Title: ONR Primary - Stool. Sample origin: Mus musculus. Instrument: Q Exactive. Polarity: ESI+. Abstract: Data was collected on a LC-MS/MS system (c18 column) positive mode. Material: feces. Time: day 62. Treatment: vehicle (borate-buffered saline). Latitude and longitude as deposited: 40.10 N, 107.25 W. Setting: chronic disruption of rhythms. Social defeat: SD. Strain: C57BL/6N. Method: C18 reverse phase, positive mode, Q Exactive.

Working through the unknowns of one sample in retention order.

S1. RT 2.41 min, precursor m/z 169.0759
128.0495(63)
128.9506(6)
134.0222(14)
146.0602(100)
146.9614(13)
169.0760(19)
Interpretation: Likely calcium adduct ion: CaC5H13N4+.

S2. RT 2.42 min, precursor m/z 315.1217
84.0809(5)
91.9116(5)
114.0662(43)
123.0441(100) C7H7O2+
137.0597(22) C8H9O2+
149.0591(7) C9H9O2+
161.0603(8) C10H9O2+
175.0752(6) C11H11O2+
177.0550(4) C10H9O3+
187.0756(13) C12H11O2+
279.1018(6) C18H15O3+ loss of 2 H2O
285.1121(5) C17H17O4+ loss of CH2O
297.1114(43) C18H17O4+ loss of H2O
315.1244(5) C18H19O5+ (precursor)
Interpretation: Ion formula probably C18H19O5+. This ion alone may not settle the call.

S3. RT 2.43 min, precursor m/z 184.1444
83.0856(3) C6H11+
100.1123(15) C6H14N+ loss of C3H4N2O
114.1278(65) C7H16N+ loss of C2H2N2O
124.0754(10) C7H10NO+ loss of C2H8N2
156.1496(14) C8H18N3+ loss of CO
184.1446(100) C9H18N3O+ (precursor)
Interpretation: C9H18N3O+; most likely C9H17N3O as [M+H]+. No structure assigned. Likely class: Carboxylic acids and derivatives.
Ranked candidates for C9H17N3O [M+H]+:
- CCCCCC1C(=O)N=C(N)N1C (in silico): 0.16
- none of these: 0.84

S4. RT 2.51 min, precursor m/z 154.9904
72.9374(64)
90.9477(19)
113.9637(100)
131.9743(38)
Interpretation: Likely inorganic or metal-containing ion.

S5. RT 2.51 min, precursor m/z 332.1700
84.0811(9) C5H10N+
94.0652(32) C6H8N+
112.0756(100) C6H10NO+
135.0303(6)
148.0068(6)
167.0694(7) C9H11O3+
179.7946(7)
Interpretation: Ion formula probably C15H26NO7+.

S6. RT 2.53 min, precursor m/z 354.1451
130.0652(71) C9H8N+
134.0602(13) C8H8NO+
150.0550(100) C8H8NO2+
152.0706(100) C8H10NO2+
163.0869(53) C9H11N2O+
207.0771(29) C10H11N2O3+
225.0875(59) C10H13N2O4+
267.1129(15) C16H15N2O2+ loss of C3H5NO2
275.1170(31) C18H15N2O+ loss of CH5NO3
281.1275(60) C17H17N2O2+ loss of C2H3NO2
292.1432(27) C18H18N3O+ loss of CH2O3
293.1262(27)
310.1537(31) C18H20N3O2+ loss of CO2
354.1476(16) C19H20N3O4+ (precursor)
Interpretation: C19H20N3O4+; most likely C19H19N3O4 as [M+H]+. No structure assigned.
Ranked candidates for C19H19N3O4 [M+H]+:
- Cc1ncc(CO)c(C2NC(C(=O)O)Cc3c2[nH]c2ccccc32)c1O: 0.46
- Cc1ncc(CO)c(C=NC(Cc2c[nH]c3ccccc23)C(=O)O)c1O: 0.09
- O=C(O)C1=CC(=CC=NC(Cc2c[nH]c3ccccc23)C(=O)O)CCN1: 0.03
- none of these: 0.42

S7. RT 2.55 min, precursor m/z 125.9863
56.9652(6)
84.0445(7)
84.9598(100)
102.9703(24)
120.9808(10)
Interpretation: Likely calcium adduct ion: CaC3H4NO2+.

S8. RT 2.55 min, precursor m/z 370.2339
83.0605(3) C4H7N2+
95.0603(7) C5H7N2+
110.0713(56) C5H8N3+
112.0868(4) C5H10N3+
156.0768(23) C6H10N3O2+
324.2275(22) C17H30N3O3+ loss of CH2O2
326.2421(3)
370.2338(100) C18H32N3O5+ (precursor)
Interpretation: Ion formula probably C18H32N3O5+. Likely class: Carboxylic acids and derivatives.

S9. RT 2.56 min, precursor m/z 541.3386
71.9270(6)
98.0965(7) C6H12N+
112.0994(7)
112.1117(50) C7H14N+
129.1386(34) C7H17N2+
151.0758(11) C9H11O2+
163.9440(7)
173.0861(7)
191.0701(100) C11H11O3+
248.1280(16) C14H18NO3+
276.3013(8)
403.7935(11)
541.3370(37) C30H45N4O5+ (precursor)
Interpretation: C30H45N4O5+; most likely C30H44N4O5 as [M+H]+. No structure assigned. A better scan would help confirm this.

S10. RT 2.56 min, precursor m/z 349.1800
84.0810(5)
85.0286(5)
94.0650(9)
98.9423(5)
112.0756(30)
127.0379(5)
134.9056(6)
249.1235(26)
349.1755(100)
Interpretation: Low-mass fragments fit 112.0756 C6H10NO+, 94.0650 C6H8N+, 85.0286 C4H5O2+, 84.0810 C5H10N+. No confident formula. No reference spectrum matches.

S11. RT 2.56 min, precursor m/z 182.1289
56.0501(1) C3H6N+
124.0507(2) C5H6N3O+ loss of C4H10
126.0662(19) C5H8N3O+ loss of C4H8
136.0756(6) C8H10NO+ loss of CH6N2
139.0739(24) C6H9N3O+•
140.0824(7) C6H10N3O+ loss of C3H6
147.0450(1)
182.1289(100) C9H16N3O+ (precursor)
Interpretation: Ion formula probably C9H16N3O+.

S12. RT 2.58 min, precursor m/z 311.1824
180.0655(1)
263.1615(9) C14H24NaO3+ loss of CH4O2
293.1099(1)
293.1414(1)
293.1719(18) C15H26NaO4+ loss of H2O
311.1819(100) C15H28NaO5+ (precursor)
Interpretation: Ion formula probably C15H28NaO5+.

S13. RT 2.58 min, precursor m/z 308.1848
55.0548(5) C4H7+
58.9960(2)
67.0788(2)
84.0811(6) C5H10N+
91.9138(5)
94.9965(3)
99.9157(3)
101.0597(16) C5H9O2+
190.1230(24) C12H16NO+
208.1335(32) C12H18NO2+
247.9405(3)
255.3064(3)
308.1853(100) C17H26NO4+ (precursor)
Interpretation: Ion formula probably C17H26NO4+.

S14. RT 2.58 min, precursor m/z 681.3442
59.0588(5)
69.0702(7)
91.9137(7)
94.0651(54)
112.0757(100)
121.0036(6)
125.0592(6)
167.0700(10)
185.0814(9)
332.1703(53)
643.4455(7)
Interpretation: Low-mass fragments fit 112.0757 C6H10NO+, 94.0651 C6H8N+, 69.0702 C5H9+. Candidate ion formulas, none certain: C30H53N2O15+ 0.15. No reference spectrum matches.

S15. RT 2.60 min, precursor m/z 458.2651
55.9717(5)
71.9343(5)
72.0811(67) C4H10N+
107.0494(9) C7H7O+
165.0547(7) C9H9O3+
205.1331(10) C12H17N2O+
206.1179(100) C12H16NO2+
207.1213(6)
222.1121(47) C12H16NO3+
275.1250(6)
276.2098(6)
301.1203(6)
441.2346(7)
458.2662(66) C25H36N3O5+ (precursor)
Interpretation: C25H36N3O5+; most likely C25H35N3O5 as [M+H]+. No structure assigned. A better scan would help confirm this.
Ranked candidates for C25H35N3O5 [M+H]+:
- NCCCCN(CCCNC(=O)CCc1ccc(O)cc1)C(=O)CCc1ccc(O)c(O)c1 (in silico): 0.08
- NCCCCN(CCCNC(=O)CCc1ccc(O)c(O)c1)C(=O)CCc1ccc(O)cc1 (in silico): 0.05
- none of these: 0.87

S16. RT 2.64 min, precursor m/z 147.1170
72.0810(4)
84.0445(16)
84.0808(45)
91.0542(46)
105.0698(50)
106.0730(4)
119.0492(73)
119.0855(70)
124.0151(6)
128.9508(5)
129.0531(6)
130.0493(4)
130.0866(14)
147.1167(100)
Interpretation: Precursor loses C2H4 to 119.0855, C3H6 to 105.0698, C4H8 to 91.0542. Low-mass fragments fit 119.0855 C9H11+, 105.0698 C8H9+, 91.0542 C7H7+. No confident formula. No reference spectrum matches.

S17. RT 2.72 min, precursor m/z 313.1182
126.0550(100) C6H8NO2+
136.0391(7) C7H6NO2+
138.0554(12) C7H8NO2+
144.0806(7) C10H10N+
146.0601(26) C9H8NO+
170.0599(8) C11H8NO+
184.0606(40) C8H10NO4+
188.0708(40) C11H10NO2+
313.1182(75) C17H17N2O4+ (precursor)
Interpretation: [M+H]+ of C17H16N2O4; best candidate, uncertain: Calipyridone C, Cc1cc(O)cc(=O)n1C(Cc1c[nH]c2ccccc12)C(=O)O.
Ranked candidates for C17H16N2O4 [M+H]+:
- Calipyridone C, Cc1cc(O)cc(=O)n1C(Cc1c[nH]c2ccccc12)C(=O)O: 0.52
- none of these: 0.48

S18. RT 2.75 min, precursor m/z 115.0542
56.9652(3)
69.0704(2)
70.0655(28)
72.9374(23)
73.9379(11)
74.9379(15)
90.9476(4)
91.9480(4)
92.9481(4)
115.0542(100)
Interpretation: No confident formula. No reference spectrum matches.

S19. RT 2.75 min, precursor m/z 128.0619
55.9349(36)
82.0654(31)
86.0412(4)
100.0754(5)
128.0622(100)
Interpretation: Likely inorganic or metal-containing ion. A better scan would help confirm this.

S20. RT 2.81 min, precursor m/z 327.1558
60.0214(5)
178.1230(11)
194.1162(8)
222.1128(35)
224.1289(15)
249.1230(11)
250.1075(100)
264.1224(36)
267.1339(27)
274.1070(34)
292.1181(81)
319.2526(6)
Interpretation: The ion is C18H24NaO4+. This ion alone may not settle the call. Some main peaks are unassigned, so the spectrum may be mixed.

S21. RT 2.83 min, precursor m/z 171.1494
52.8978(5)
72.0447(77) C3H6NO+ loss of C6H13N
83.0855(7) C6H11+ loss of C3H8N2O
89.0710(100) C3H9N2O+ loss of C6H10
89.9398(8)
125.9609(25)
130.9664(29)
143.0854(8)
148.9772(67)
171.1489(94) C9H19N2O+ (precursor)
Interpretation: Tentatively 3-Cyclohexyl-1,1-dimethylurea, CN(C)C(=O)NC1CCCCC1 or a related isomer (C9H18N2O, [M+H]+).
Ranked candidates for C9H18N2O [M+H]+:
- 3-Cyclohexyl-1,1-dimethylurea, CN(C)C(=O)NC1CCCCC1: 0.47
- none of these: 0.53

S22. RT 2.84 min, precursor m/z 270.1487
55.0547(17) C4H7+
101.0597(16) C5H9O2+
122.0904(4)
126.8637(4)
161.8295(3)
170.0965(67) C12H12N+
270.1490(100) C17H20NO2+ (precursor)
Interpretation: C17H20NO2+; most likely C17H20NO2 as [M]+. No structure assigned.
Ranked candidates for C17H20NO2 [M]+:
- O=C(O)CCCC[n+]1ccc(Cc2ccccc2)cc1 (in silico): 0.09
- O=C(O)CCCC[n+]1cccc(Cc2ccccc2)c1 (in silico): 0.08
- none of these: 0.83

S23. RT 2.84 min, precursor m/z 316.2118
84.0810(27) C5H10N+
112.0757(27) C6H10NO+
130.0863(100) C6H12NO2+
316.2111(37) C16H30NO5+ (precursor)
Interpretation: C16H30NO5+; most likely C16H29NO5 as [M+H]+. No structure assigned.

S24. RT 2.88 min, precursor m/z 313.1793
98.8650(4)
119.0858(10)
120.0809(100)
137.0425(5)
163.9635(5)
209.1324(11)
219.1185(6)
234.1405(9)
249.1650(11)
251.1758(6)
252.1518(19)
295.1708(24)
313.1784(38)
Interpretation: Low-mass fragments fit 120.0809 C8H10N+, 119.0858 C9H11+. No confident formula. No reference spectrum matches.

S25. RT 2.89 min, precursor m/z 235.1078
147.0917(14) C9H11N2+ loss of C3H4O3
161.1072(5) C10H13N2+ loss of C2H2O3
173.0710(4) C10H9N2O+ loss of C2H6O2
189.1024(14) C11H13N2O+ loss of CH2O2
191.0815(60) C10H11N2O2+ loss of C2H4O
217.0974(82) C12H13N2O2+ loss of H2O
218.1011(4)
235.1078(100) C12H15N2O3+ (precursor)
Interpretation: [M+H]+ of C12H14N2O3; best candidate, uncertain: 4-(2-hydroxyethyl)-6,7-dimethyl-1H-quinoxaline-2,3-dione, Cc1cc2[nH]c(=O)c(=O)n(CCO)c2cc1C.
Ranked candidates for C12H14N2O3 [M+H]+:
- 4-(2-hydroxyethyl)-6,7-dimethyl-1H-quinoxaline-2,3-dione, Cc1cc2[nH]c(=O)c(=O)n(CCO)c2cc1C: 0.56
- none of these: 0.44

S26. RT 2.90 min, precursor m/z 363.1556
152.0708(54) C8H10NO2+
156.0630(8)
166.0865(49) C9H12NO2+
194.0815(100) C10H12NO3+
204.0319(25)
275.1395(7) C15H19N2O3+ loss of C3H4O3
303.1352(7) C16H19N2O4+ loss of C2H4O2
345.1424(5)
363.1509(5) C18H23N2O6+ (precursor)
Interpretation: Ion formula probably C18H23N2O6+.

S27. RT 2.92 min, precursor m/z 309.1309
56.9557(10)
209.1639(14) C12H21N2O+ loss of H4O2S2
309.1301(100) C12H25N2O3S2+ (precursor)
Interpretation: Ion formula probably C12H25N2O3S2+. A better scan would help confirm this.

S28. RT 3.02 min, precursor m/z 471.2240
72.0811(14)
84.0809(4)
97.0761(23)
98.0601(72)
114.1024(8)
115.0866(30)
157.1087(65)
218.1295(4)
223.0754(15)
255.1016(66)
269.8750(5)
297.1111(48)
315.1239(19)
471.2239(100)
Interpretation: Low-mass fragments fit 157.1087 C6H13N4O+, 115.0866 C5H11N2O+, 114.1024 C5H12N3+, 98.0601 C5H8NO+, 97.0761 C5H9N2+, 84.0809 C5H10N+, 72.0811 C4H10N+. Candidate ion formulas, none certain: C24H31N4O6+ 0.11. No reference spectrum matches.

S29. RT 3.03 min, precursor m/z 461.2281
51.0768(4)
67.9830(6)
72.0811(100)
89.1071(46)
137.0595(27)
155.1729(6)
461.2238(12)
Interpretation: Candidate ion formulas, none certain: C24H33N2O7+ 0.50. Assuming C24H33N2O7+: peaks explained: 137.0595 C8H9O2+, 89.1071 C4H13N2+, 72.0811 C4H10N+. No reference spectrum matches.
